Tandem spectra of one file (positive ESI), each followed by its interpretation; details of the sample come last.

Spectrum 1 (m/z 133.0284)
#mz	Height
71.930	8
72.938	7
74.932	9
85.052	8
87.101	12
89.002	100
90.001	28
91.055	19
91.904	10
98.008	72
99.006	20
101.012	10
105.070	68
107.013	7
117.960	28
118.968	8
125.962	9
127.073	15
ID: Composition C8H5O2+; not identified further. Another ion of the same compound would help confirm this. Much of the strong signal is not assigned to this ion. Elutes at 957 s.

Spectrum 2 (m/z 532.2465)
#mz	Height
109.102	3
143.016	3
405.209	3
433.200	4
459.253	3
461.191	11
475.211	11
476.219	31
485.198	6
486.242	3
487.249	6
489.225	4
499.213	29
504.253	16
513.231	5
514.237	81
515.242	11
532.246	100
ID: Neutral losses: H2O to 514.237, CO to 504.253. No confident formula. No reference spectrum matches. Elutes at 893 s.

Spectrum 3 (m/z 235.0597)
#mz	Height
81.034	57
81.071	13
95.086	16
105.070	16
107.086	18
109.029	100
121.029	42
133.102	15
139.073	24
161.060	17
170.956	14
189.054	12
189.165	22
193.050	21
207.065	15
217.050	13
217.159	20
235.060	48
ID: Ion C12H11O5+, likely [M+H]+ of C12H10O5; structure open. Elutes at 961 s.
Peak assignments: 81.034 C5H5O+ | 105.070 C8H9+ | 109.029 C6H5O2+ | 121.029 C7H5O2+ | 161.060 C10H9O2+ (C2H2O3 lost) | 189.054 C11H9O3+ (CH2O2 lost) | 193.050 C10H9O4+ (C2H2O lost) | 207.065 C11H11O4+ (CO lost) | 217.050 C12H9O4+ (H2O lost) | 235.060 precursor

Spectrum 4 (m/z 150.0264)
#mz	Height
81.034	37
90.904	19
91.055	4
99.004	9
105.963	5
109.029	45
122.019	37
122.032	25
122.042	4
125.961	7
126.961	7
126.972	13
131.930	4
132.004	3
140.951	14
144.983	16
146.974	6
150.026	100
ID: Neutral losses: CO to 122.032. No confident formula. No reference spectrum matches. Elutes at 956 s.

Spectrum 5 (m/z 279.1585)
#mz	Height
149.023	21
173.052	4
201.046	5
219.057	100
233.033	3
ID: Ion C16H23O4+, likely [M+H]+ of C16H22O4; structure open. Elutes at 943 s.

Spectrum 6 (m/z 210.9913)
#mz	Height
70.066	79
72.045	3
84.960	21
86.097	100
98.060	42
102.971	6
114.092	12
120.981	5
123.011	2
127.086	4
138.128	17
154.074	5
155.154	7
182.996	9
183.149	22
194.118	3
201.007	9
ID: No confident formula. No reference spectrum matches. Elutes at 957 s.

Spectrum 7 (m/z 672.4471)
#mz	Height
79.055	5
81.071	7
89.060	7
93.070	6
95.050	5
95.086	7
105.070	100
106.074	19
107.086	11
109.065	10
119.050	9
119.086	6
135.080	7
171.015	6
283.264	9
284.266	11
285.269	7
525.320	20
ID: Fragments with one fitting formula: 135.080 C9H11O+, 119.086 C9H11+, 109.065 C7H9O+, 107.086 C8H11+, 105.070 C8H9+, 95.086 C7H11+, 95.050 C6H7O+, 93.070 C7H9+, 89.060 C4H9O2+, 81.071 C6H9+, 79.055 C6H7+. No confident formula. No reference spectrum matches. Elutes at 865 s.

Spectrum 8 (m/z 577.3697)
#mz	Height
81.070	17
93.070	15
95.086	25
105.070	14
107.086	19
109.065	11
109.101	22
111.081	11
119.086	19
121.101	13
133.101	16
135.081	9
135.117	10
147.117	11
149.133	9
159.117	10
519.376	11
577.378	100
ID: Candidate ion formulas, none certain: C28H53N2O10+ (100% of fragment height). Under C28H53N2O10+: peaks explained: 159.117 C12H15+, 149.133 C11H17+, 147.117 C11H15+, 135.117 C10H15+, 135.081 C9H11O+, 133.101 C10H13+, 121.101 C9H13+, 119.086 C9H11+, 111.081 C7H11O+, 109.101 C8H13+, 109.065 C7H9O+, 107.086 C8H11+, 105.070 C8H9+, 95.086 C7H11+, 93.070 C7H9+, 81.070 C6H9+. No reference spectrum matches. Elutes at 845 s.

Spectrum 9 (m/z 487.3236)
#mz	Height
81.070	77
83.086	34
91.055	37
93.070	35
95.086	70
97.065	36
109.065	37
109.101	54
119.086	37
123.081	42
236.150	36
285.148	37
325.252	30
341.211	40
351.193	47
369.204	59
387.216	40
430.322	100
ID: Fragments with one fitting formula: 123.081 C8H11O+, 119.086 C9H11+, 109.101 C8H13+, 109.065 C7H9O+, 97.065 C6H9O+, 95.086 C7H11+, 93.070 C7H9+, 91.055 C7H7+, 83.086 C6H11+, 81.070 C6H9+. No confident formula. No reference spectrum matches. Elutes at 852 s.

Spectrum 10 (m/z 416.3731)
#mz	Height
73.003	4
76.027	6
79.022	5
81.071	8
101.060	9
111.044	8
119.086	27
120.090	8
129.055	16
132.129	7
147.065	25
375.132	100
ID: Fragments with one fitting formula: 129.055 C6H9O3+, 119.086 C9H11+, 111.044 C6H7O2+, 101.060 C5H9O2+. No confident formula. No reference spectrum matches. Elutes at 888 s.

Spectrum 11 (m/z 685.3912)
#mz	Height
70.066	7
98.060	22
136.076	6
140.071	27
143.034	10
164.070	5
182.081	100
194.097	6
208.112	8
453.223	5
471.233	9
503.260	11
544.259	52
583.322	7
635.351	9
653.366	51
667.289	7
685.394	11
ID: Neutral losses: CH4O to 653.366. Fragments with one fitting formula: 140.071 C7H10NO2+, 136.076 C8H10NO+, 98.060 C5H8NO+, 70.066 C4H8N+. No confident formula. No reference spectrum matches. Elutes at 928 s.

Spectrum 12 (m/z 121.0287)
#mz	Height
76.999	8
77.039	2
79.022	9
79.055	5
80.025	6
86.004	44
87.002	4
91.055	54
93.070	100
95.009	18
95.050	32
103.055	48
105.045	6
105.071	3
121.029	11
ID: Best ion formula, uncertain: C7H5O2+. This spectrum alone may not be enough to confirm it. Much of the strong signal is not assigned to this ion. Elutes at 955 s.

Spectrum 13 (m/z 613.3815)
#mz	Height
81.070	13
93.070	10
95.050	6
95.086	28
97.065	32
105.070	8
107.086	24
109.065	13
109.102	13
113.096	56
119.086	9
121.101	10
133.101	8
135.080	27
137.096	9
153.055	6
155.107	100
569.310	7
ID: Fragments with one fitting formula: 155.107 C9H15O2+, 153.055 C8H9O3+, 137.096 C9H13O+, 135.080 C9H11O+, 133.101 C10H13+, 121.101 C9H13+, 119.086 C9H11+, 113.096 C7H13O+, 109.102 C8H13+, 109.065 C7H9O+, 107.086 C8H11+, 105.070 C8H9+, 97.065 C6H9O+, 95.086 C7H11+, 95.050 C6H7O+, 93.070 C7H9+, 81.070 C6H9+. No confident formula. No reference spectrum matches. Elutes at 879 s.

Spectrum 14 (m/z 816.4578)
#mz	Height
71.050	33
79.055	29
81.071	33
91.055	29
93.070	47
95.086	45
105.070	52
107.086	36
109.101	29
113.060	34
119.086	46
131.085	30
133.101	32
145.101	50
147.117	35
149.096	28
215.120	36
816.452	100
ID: Fragments with one fitting formula: 149.096 C10H13O+, 147.117 C11H15+, 145.101 C11H13+, 133.101 C10H13+, 131.085 C10H11+, 119.086 C9H11+, 113.060 C6H9O2+, 109.101 C8H13+, 107.086 C8H11+, 105.070 C8H9+, 95.086 C7H11+, 93.070 C7H9+, 91.055 C7H7+, 81.071 C6H9+, 79.055 C6H7+, 71.050 C4H7O+. No confident formula. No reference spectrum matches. Elutes at 868 s.

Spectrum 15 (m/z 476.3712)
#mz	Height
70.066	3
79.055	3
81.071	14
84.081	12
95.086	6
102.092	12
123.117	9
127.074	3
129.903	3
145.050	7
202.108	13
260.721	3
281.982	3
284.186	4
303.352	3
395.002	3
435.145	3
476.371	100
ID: Fragments with one fitting formula: 145.050 C6H9O4+, 123.117 C9H15+, 102.092 C5H12NO+, 95.086 C7H11+, 84.081 C5H10N+, 81.071 C6H9+, 79.055 C6H7+. No confident formula. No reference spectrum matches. Elutes at 932 s.

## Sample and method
Source given for the study: Streptomyces
MS platform: Q Exactive
Study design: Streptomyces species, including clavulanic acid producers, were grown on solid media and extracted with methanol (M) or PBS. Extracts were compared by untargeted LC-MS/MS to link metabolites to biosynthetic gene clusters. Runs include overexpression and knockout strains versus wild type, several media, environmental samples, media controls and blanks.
Extract: methanol
Study: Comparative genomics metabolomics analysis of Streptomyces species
